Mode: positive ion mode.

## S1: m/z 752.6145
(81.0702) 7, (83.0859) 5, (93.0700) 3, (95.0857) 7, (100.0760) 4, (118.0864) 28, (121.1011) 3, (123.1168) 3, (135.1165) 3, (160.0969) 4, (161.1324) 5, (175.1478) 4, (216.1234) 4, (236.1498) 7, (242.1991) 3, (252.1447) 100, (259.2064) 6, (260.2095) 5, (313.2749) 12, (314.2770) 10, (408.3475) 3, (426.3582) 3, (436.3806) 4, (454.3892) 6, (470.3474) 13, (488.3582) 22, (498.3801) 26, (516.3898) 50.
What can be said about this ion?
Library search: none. No formula scored well. Fragments with one fitting formula: 161.1324 C12H17+, 118.0864 C5H12NO2+, 95.0857 C7H11+, 81.0702 C6H9+. RT = 9.2 min

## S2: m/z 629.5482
(81.0702) 4 C6H9+, (84.0447) 100 C4H6NO+, (95.0854) 8 C7H11+, (97.1016) 5 C7H13+, (98.0602) 14 C5H8NO+, (101.0710) 5 C4H9N2O+, (102.0553) 10 C4H8NO2+, (109.1014) 7 C8H13+, (114.0552) 19 C5H8NO2+, (116.0707) 6 C5H10NO2+, (119.0858) 5 C9H11+, (128.0708) 9 C6H10NO2+, (234.2225) 5 C16H28N+, (235.2058) 10 C16H27O+, (276.2316) 10 C18H30NO+, (277.2170) 4 C18H29O2+, (293.2589) 5 C18H33N2O+, (294.2432) 31 C18H32NO2+, (295.2265) 12 C18H31O3+, (300.2896) 23 C18H38NO2+, (311.2700) 6 C18H35N2O2+, (312.2536) 44 C18H34NO3+, (330.2640) 29 C18H36NO4+, (576.5004) 4 C36H66NO4+ loss of 2 H2O + NH3, (594.5103) 32 C36H68NO5+ loss of H2O + NH3, (611.5380) 24 C36H71N2O5+ loss of H2O, (612.5212) 37 C36H70NO6+ loss of NH3, (629.5513) 19 precursor.
Best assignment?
Ion C36H73N2O6+, likely [M+H]+ of C36H72N2O6; structure open. Confidence 0.76. RT = 9.4 min

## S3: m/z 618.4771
(79.0547) 2, (81.0702) 13 C6H9+, (83.0858) 5 C6H11+, (85.1015) 4, (95.0857) 14 C7H11+, (97.1014) 4 C7H13+, (109.1014) 10 C8H13+, (111.1172) 4, (121.1011) 2, (123.1167) 6 C9H15+, (124.0064) 22 C2H6NO3S+, (135.1167) 2, (137.1324) 3, (147.1176) 2, (151.1481) 2, (252.2690) 11 C17H34N+, (267.2320) 37 C17H31O2+, (284.2588) 16 C17H34NO2+, (294.2795) 4, (334.2416) 100 C17H36NO3S+, (352.2516) 19 C17H38NO4S+, (376.2532) 4 C19H38NO4S+, (600.4661) 86 C34H66NO5S+ loss of H2O.
Annotation?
Ion C34H68NO6S+, likely [M+H]+ of C34H67NO6S; structure open. Likely class: Fatty Acyls. Confidence 0.92. RT = 9.5 min.
Ranked candidates for C34H67NO6S [M+H]+: CC(C)CCCCCCCCCCCC(=O)CC(=O)NC(CS(=O)(=O)O)C(O)CCCCCCCCCCCC(C)C (in silico), p=0.10; something else, p=0.90

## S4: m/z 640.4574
(81.0700) 3 C6H9+, (95.0858) 3 C7H11+, (104.9616) 13 H2NaO3S+, (109.1009) 5 C8H13+, (113.8906) 3, (137.0595) 9 C8H9O2+, (145.9881) 5 C2H5NNaO3S+, (236.1502) 6 C10H22NO5+, (275.2368) 6, (283.2617) 4 C18H35O2+, (289.2109) 3, (306.2404) 40 C17H33NNaO2+, (332.2572) 3, (339.1963) 12, (356.2237) 28, (374.2341) 50, (473.4353) 8, (542.4933) 24 C34H65NNaO2+ loss of H2O4S, (599.4705) 4, (618.7009) 3, (622.4471) 38 C34H65NNaO5S+ loss of H2O, (640.4570) 100 precursor.
What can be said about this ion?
[M+Na]+ of C34H67NO6S; a weak lead is CCCCCCCCCCCCC=CCCCCCCCCC(O)C(=O)NC(CS(=O)(=O)O)C(O)CCCCCCC or something close to it. Likely class: Fatty Acyls. Another ion of the same compound would help confirm this. Confidence 0.52. RT = 9.5 min

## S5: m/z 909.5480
(91.9059) 3, (312.2636) 3, (497.2016) 2, (512.2198) 15, (540.2115) 4, (554.2283) 6, (555.2371) 100, (557.2149) 3, (558.2218) 2, (571.2256) 3, (586.2511) 4, (599.2266) 28 C34H32N4NaO5+, (630.2479) 9, (631.2537) 27, (710.5683) 2, (770.5521) 2, (909.5491) 32 precursor.
Identity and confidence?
Ion formula probably C55H74N4NaO6+. This scan alone may not settle the call. Confidence 0.73. RT = 9.7 min

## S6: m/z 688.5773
(81.0701) 11 C6H9+, (83.0857) 4 C6H11+, (95.0856) 14 C7H11+, (97.1012) 5 C7H13+, (100.0395) 11 C4H6NO2+, (109.1013) 6 C8H13+, (121.1012) 4, (123.1171) 5 C9H15+, (135.1172) 3, (242.2483) 14 C15H32NO+, (252.2675) 3, (256.2631) 5 C16H34NO+, (266.2839) 11 C18H36N+, (270.2794) 7 C17H36NO+, (280.3000) 3, (284.2948) 19 C18H38NO+, (298.3104) 3, (302.3047) 3, (422.2312) 3, (490.4963) 5 C33H64NO+ loss of C6H14O7, (494.4967) 2, (508.5091) 100 C33H66NO2+ loss of C6H12O6, (526.5199) 26 C33H68NO3+ loss of C6H10O5, (547.4713) 20, (601.5135) 4, (610.5037) 3, (628.5141) 3, (688.5684) 3 precursor.
Annotation?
A weak lead: HexCer 33:0;O2, C39H77NO8, [M+H]+. Confidence 0.59. RT = 9.8 min

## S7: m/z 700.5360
(81.0701) 13 C6H9+, (82.0290) 9 C4H4NO+, (83.0857) 8 C6H11+, (95.0856) 19 C7H11+, (97.1014) 10 C7H13+, (100.0394) 100 C4H6NO2+, (109.1013) 14 C8H13+, (111.1170) 5 C8H15+, (114.0551) 8 C5H8NO2+, (118.0499) 19 C4H8NO3+, (123.1169) 9 C9H15+, (130.0500) 11 C5H8NO3+, (264.2325) 5 C17H30NO+, (265.2164) 6 C17H29O2+, (292.2274) 12 C18H30NO2+, (293.2112) 9 C18H29O3+, (310.2378) 21 C18H32NO3+, (312.2899) 11 C19H38NO2+, (328.2485) 13 C18H34NO4+, (346.2590) 6 C18H36NO5+, (424.3051) 9 C24H42NO5+, (520.5090) 5 C34H66NO2+ loss of C5H8O7, (604.4932) 10 C37H66NO5+ loss of C2H8O4, (622.5044) 25 C37H68NO6+ loss of C2H6O3, (640.5152) 22 C37H70NO7+ loss of C2H4O2, (658.5248) 6 C37H72NO8+ loss of C2H2O, (664.5145) 6 C39H70NO7+ loss of 2 H2O, (682.5259) 15 C39H72NO8+ loss of H2O.
Identity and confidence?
Ion C39H74NO9+, likely [M+H]+ of C39H73NO9; structure open. Confidence 0.76. RT = 9.9 min

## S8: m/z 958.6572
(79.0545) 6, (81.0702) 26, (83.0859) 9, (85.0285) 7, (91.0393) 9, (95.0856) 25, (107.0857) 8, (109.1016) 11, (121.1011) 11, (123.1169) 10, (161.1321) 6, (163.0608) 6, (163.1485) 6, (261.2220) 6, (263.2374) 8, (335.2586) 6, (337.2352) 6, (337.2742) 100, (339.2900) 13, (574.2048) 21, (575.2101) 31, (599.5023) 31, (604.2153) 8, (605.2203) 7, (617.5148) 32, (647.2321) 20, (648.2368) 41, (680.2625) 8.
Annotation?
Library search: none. No formula scored well. Fragments with one fitting formula: 163.1485 C12H19+, 161.1321 C12H17+, 123.1169 C9H15+, 121.1011 C9H13+, 109.1016 C8H13+, 107.0857 C8H11+, 95.0856 C7H11+, 91.0393 C3H7O3+, 85.0285 C4H5O2+, 83.0859 C6H11+, 81.0702 C6H9+, 79.0545 C6H7+. RT = 9.9 min

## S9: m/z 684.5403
(81.0701) 14 C6H9+, (83.0858) 8 C6H11+, (93.0698) 7 C7H9+, (95.0857) 13 C7H11+, (97.1014) 9 C7H13+, (100.0394) 14 C4H6NO2+, (109.1014) 10 C8H13+, (119.0856) 8 C9H11+, (121.1015) 6 C9H13+, (126.0552) 9 C6H8NO2+, (130.0500) 12 C5H8NO3+, (133.1015) 6 C10H13+, (236.1498) 6 C10H22NO5+, (240.2327) 7 C15H30NO+, (248.2380) 14 C17H30N+, (266.2485) 13 C17H32NO+, (276.2326) 25 C18H30NO+, (294.2430) 100 C18H32NO2+, (312.2539) 54 C18H34NO3+, (330.2634) 6 C18H36NO4+, (354.2653) 6 C20H36NO4+, (372.2765) 11 C20H38NO5+, (424.3052) 12 C24H42NO5+, (588.5003) 16 C37H66NO4+ loss of C2H8O4, (606.5089) 42 C37H68NO5+ loss of C2H6O3, (624.5222) 25 C37H70NO6+ loss of C2H4O2, (648.5225) 27 C39H70NO6+ loss of 2 H2O, (666.5302) 19 C39H72NO7+ loss of H2O.
What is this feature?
Ion C39H74NO8+, likely [M+H]+ of C39H73NO8; structure open. Confidence 0.85. RT = 9.9 min

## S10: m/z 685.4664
(159.0280) 100 C6H7O5+, (685.4651) 39 precursor.
What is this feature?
Ion formula probably C41H65O8+. Confidence 0.66. RT = 10.0 min

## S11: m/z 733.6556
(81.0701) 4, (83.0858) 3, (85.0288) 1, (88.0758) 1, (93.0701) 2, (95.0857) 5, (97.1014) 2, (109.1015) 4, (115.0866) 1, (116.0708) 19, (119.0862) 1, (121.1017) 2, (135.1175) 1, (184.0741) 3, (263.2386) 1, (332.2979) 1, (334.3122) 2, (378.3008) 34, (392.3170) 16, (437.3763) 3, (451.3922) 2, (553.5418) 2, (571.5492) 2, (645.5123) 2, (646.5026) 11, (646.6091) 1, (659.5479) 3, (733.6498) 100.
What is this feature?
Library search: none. No formula scored well. Fragments with one fitting formula: 121.1017 C9H13+, 116.0708 C5H10NO2+, 109.1015 C8H13+, 97.1014 C7H13+, 95.0857 C7H11+, 83.0858 C6H11+, 81.0701 C6H9+. RT = 10.0 min

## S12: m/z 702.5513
(81.0702) 6 C6H9+, (82.0288) 10 C4H4NO+, (83.0858) 6 C6H11+, (95.0858) 7 C7H11+, (97.1012) 7 C7H13+, (100.0394) 100 C4H6NO2+, (109.1013) 6 C8H13+, (114.0551) 8 C5H8NO2+, (118.0500) 23 C4H8NO3+, (130.0501) 7 C5H8NO3+, (242.2481) 6 C15H32NO+, (284.2945) 6 C18H38NO+, (292.2279) 9 C18H30NO2+, (293.2107) 9 C18H29O3+, (310.2379) 19 C18H32NO3+, (314.3049) 33 C19H40NO2+, (328.2481) 14 C18H34NO4+, (346.2593) 5 C18H36NO5+, (370.2592) 6 C20H36NO5+, (396.3107) 7 C23H42NO4+, (426.3199) 8 C24H44NO5+, (508.5103) 14 C33H66NO2+ loss of C6H10O7, (606.5102) 12 C37H68NO5+ loss of C2H8O4, (624.5199) 30 C37H70NO6+ loss of C2H6O3, (642.5314) 25 C37H72NO7+ loss of C2H4O2, (660.5428) 7 C37H74NO8+ loss of C2H2O, (684.5427) 21 C39H74NO8+ loss of H2O, (702.5508) 19 precursor.
Which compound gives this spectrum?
Ion C39H76NO9+, likely [M+H]+ of C39H75NO9; structure open. Confidence 0.88. RT = 10.3 min

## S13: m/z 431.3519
(81.0702) 6 C6H9+, (83.0857) 5 C6H11+, (85.1015) 9 C6H13+, (90.9765) 4, (95.0857) 6 C7H11+, (97.1013) 4 C7H13+, (109.1013) 4 C8H13+, (111.1167) 4, (151.0755) 27 C9H11O2+, (161.0595) 3, (165.0551) 9 C9H9O3+, (165.0912) 13 C10H13O2+, (167.0705) 100 C9H11O3+, (175.0756) 4 C11H11O2+, (177.0916) 6 C11H13O2+, (179.0705) 7 C10H11O3+, (179.1065) 5 C11H15O2+, (181.0860) 5 C10H13O3+, (189.0913) 10 C12H13O2+, (191.1077) 4, (193.0864) 10 C11H13O3+, (203.1070) 10 C13H15O2+, (207.1019) 16 C12H15O3+, (217.1232) 4, (221.1176) 6 C13H17O3+, (226.9526) 4, (235.1334) 5 C14H19O3+ loss of C14H28, (431.3517) 46 precursor.
Annotation?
Ion formula probably C28H47O3+. Confidence 0.78. RT = 10.5 min.
Ranked candidates for C28H46O3 [M+H]+: CC(=CCC1=C(O)C(C)=C(C)C(=O)C1=O)CCCC(C)CCCC(C)CCCC(C)C, p=0.14; CC1=C(C)C2=C(CCC(C)(CCCC(C)CCCC(C)CCCC(C)C)O2)C(=O)C1=O, p=0.12; something else, p=0.74

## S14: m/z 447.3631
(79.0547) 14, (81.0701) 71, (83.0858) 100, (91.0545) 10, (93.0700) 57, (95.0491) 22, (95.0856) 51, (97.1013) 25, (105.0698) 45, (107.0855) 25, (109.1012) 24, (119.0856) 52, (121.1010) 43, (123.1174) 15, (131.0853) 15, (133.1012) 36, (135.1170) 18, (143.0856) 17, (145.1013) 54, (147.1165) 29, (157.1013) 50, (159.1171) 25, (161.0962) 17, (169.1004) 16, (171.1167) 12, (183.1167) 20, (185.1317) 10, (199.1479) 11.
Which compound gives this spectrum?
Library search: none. Tentative formulas, best first: C32H47O+ 0.79. Under C32H47O+: fragments: 199.1479 C15H19+, 185.1317 C14H17+, 183.1167 C14H15+, 171.1167 C13H15+, 169.1004 C13H13+, 161.0962 C11H13O+, 159.1171 C12H15+, 157.1013 C12H13+, 147.1165 C11H15+, 145.1013 C11H13+, 143.0856 C11H11+, 135.1170 C10H15+, 133.1012 C10H13+, 131.0853 C10H11+, 123.1174 C9H15+, 121.1010 C9H13+, 119.0856 C9H11+, 109.1012 C8H13+, 107.0855 C8H11+, 105.0698 C8H9+, 97.1013 C7H13+, 95.0856 C7H11+, 95.0491 C6H7O+, 93.0700 C7H9+, 91.0545 C7H7+, 83.0858 C6H11+, 81.0701 C6H9+, 79.0547 C6H7+. RT = 10.6 min

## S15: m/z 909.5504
(76.0073) 5, (89.9183) 6, (91.9021) 7, (204.0652) 8 C11H10NO3+, (220.9021) 6, (297.1237) 14, (313.1183) 17, (341.1125) 16, (430.1762) 22, (462.2045) 12, (463.4249) 7, (537.2423) 7, (539.2382) 7 C32H36NaO6+, (553.2357) 10, (554.2269) 23, (555.2359) 100 C33H32N4NaO3+, (571.2527) 32, (581.2407) 20, (586.2534) 8 C36H37NNaO5+, (599.2485) 85 C36H36N2NaO5+, (613.2624) 18 C40H37O6+, (630.2511) 12, (631.2610) 96, (775.6312) 7, (909.5533) 52 precursor.
What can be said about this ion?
Ion formula probably C55H74N4NaO6+. This scan alone may not settle the call. Confidence 0.73. RT = 10.6 min

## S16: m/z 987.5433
(91.9019) 3, (91.9066) 4, (120.8409) 3, (150.8238) 3, (267.9882) 4, (573.2103) 100, (605.2379) 23, (617.1960) 4, (627.2465) 28, (649.2253) 8 C34H34N4NaO8+, (677.2211) 14 C35H34N4NaO9+, (709.2415) 8, (905.5443) 6, (927.5228) 19 C54H72N4NaO8+ loss of C2H4O2, (987.5497) 19 precursor.
Which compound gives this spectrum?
Ion formula probably C56H76N4NaO10+. Another ion of the same compound would help confirm this. Confidence 0.55. RT = 10.9 min

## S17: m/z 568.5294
(81.0702) 11 C6H9+, (82.0649) 4 C5H8N+, (83.0856) 5 C6H11+, (93.0702) 9 C7H9+, (95.0858) 20 C7H11+, (97.1013) 5 C7H13+, (105.0699) 5 C8H9+, (107.0857) 8 C8H11+, (109.1013) 14 C8H13+, (119.0854) 7 C9H11+, (121.1013) 9 C9H13+, (123.1167) 9 C9H15+, (135.1169) 6 C10H15+, (145.1011) 6 C11H13+, (147.1171) 8 C11H15+, (149.1322) 4, (160.0885) 5, (197.1314) 4, (244.2269) 6 C14H30NO2+, (252.2691) 17 C17H34N+, (264.2689) 100 C18H34N+, (264.2978) 5, (278.2846) 7 C19H36N+, (282.2791) 10 C18H36NO+, (306.3155) 14 C21H40N+, (324.3263) 13 C21H42NO+, (532.5080) 13 C35H66NO2+ loss of 2 H2O, (550.5202) 61 C35H68NO3+ loss of H2O.
Identity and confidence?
Ion C35H70NO4+, likely [M+H]+ of C35H69NO4; structure open. Confidence 0.92. RT = 10.9 min

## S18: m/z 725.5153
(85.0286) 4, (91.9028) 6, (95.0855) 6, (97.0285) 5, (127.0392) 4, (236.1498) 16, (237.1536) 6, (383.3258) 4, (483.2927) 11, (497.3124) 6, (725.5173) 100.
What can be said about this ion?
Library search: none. No formula scored well. Fragments with one fitting formula: 95.0855 C7H11+, 85.0286 C4H5O2+. RT = 11.0 min

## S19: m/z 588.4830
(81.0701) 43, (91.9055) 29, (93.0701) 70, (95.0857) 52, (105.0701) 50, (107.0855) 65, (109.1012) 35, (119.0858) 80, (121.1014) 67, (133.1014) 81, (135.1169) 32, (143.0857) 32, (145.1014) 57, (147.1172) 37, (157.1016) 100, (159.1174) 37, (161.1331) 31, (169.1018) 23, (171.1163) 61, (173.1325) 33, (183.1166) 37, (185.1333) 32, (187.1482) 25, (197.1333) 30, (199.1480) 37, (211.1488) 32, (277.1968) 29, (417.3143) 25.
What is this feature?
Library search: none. Tentative formulas, best first: C33H66NO7+ 0.66. Under C33H66NO7+: fragment formulas: 277.1968 C21H25+, 211.1488 C16H19+, 199.1480 C15H19+, 197.1333 C15H17+, 187.1482 C14H19+, 185.1333 C14H17+, 183.1166 C14H15+, 173.1325 C13H17+, 171.1163 C13H15+, 169.1018 C13H13+, 161.1331 C12H17+, 159.1174 C12H15+, 157.1016 C12H13+, 147.1172 C11H15+, 145.1014 C11H13+, 143.0857 C11H11+, 135.1169 C10H15+, 133.1014 C10H13+, 121.1014 C9H13+, 119.0858 C9H11+, 109.1012 C8H13+, 107.0855 C8H11+, 105.0701 C8H9+, 95.0857 C7H11+, 93.0701 C7H9+, 81.0701 C6H9+. RT = 11.4 min

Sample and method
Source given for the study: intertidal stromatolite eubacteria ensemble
Mass spectrometer: Q Exactive
Preparation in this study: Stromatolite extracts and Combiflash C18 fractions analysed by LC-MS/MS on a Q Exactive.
Material: stromatolite
Setting: intertidal pool
Flag: 3
Dataset: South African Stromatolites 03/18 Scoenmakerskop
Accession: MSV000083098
